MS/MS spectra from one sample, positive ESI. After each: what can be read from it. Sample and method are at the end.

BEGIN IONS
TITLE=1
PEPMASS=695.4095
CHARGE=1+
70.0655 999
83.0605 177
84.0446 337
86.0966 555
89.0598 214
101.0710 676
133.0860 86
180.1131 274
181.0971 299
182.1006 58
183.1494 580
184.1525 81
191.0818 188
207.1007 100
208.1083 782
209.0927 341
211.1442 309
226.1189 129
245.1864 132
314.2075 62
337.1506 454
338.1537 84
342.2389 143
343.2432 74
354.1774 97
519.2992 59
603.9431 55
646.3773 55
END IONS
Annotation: Small ions: 101.0710 C4H9N2O+, 89.0598 C4H9O2+, 86.0966 C5H12N+, 84.0446 C4H6NO+, 70.0655 C4H8N+. Elutes at 2.6 min.

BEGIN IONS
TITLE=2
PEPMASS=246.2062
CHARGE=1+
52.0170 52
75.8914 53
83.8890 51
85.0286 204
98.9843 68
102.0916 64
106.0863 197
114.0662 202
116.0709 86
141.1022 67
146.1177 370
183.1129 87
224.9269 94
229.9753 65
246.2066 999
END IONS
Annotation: Ion formula C13H28NO3+; adduct and structure open. This scan alone may not settle the call. Elutes at 0.4 min.

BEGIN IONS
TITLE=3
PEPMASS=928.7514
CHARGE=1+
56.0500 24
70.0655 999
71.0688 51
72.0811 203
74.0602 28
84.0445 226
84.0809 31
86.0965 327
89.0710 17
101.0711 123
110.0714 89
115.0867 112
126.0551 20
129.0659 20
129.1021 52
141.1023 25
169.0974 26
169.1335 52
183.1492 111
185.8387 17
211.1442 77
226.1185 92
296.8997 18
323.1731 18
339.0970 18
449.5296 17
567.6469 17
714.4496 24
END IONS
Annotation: Small ions: 101.0711 C4H9N2O+, 86.0965 C5H12N+, 84.0445 C4H6NO+, 72.0811 C4H10N+, 70.0655 C4H8N+. Elutes at 3.9 min.

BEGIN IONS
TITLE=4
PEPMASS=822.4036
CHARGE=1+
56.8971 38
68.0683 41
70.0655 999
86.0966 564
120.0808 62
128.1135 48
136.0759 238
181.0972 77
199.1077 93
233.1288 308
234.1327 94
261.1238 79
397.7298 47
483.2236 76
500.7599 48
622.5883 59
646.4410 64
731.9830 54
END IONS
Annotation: Small ions: 136.0759 C8H10NO+, 120.0808 C8H10N+, 86.0966 C5H12N+, 70.0655 C4H8N+. Elutes at 2.9 min.

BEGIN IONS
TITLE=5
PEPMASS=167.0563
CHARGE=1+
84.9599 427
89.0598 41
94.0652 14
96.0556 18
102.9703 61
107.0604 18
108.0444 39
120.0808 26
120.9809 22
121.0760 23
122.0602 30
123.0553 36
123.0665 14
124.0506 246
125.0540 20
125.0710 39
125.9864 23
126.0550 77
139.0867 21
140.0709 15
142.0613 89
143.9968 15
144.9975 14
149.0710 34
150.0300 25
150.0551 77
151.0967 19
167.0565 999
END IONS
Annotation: Precursor loses HNCO to 124.0506. Peaks explained: 150.0300 C6H4N3O2+, 124.0506 C5H6N3O+, 96.0556 C4H6N3+. Likely formula C6H6N4O2 ([M+H]+, ion C6H7N4O2+). Elutes at 0.4 min.

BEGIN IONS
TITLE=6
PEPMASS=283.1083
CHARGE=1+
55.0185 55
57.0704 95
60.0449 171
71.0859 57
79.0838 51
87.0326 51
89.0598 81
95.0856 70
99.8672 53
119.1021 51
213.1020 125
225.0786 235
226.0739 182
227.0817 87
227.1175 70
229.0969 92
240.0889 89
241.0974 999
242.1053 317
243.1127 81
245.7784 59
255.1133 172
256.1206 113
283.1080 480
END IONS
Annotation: Precursor loses CO to 255.1133, C2H2O to 241.0974. Candidate ion formulas, none certain: C16H15N2O3+, score 0.62. If right, neutral C16H14N2O3, [M+H]+. If C16H15N2O3+: fragment formulas: 255.1133 C15H15N2O2+, 241.0974 C14H13N2O2+, 213.1020 C13H13N2O+, 60.0449 C2H6NO+. Elutes at 7.2 min.

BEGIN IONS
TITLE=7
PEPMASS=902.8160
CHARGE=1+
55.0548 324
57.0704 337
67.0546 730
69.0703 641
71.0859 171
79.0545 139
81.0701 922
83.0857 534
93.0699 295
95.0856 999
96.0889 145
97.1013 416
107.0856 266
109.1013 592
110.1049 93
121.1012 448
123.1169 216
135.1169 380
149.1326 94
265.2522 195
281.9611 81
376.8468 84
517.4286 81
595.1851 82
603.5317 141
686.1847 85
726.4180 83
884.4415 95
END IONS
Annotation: Ion formula probably C57H108NO6+. Elutes at 6.7 min.

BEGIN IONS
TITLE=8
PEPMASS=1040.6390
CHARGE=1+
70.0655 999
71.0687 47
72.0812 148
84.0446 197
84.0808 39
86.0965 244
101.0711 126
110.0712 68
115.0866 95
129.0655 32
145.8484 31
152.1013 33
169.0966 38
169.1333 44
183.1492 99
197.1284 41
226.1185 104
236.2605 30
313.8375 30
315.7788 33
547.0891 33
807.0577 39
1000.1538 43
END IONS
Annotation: Small ions: 101.0711 C4H9N2O+, 86.0965 C5H12N+, 84.0446 C4H6NO+, 72.0812 C4H10N+, 70.0655 C4H8N+. Elutes at 4.1 min.

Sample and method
Source: Homo sapiens
MS platform: Q Exactive
Material: human milk
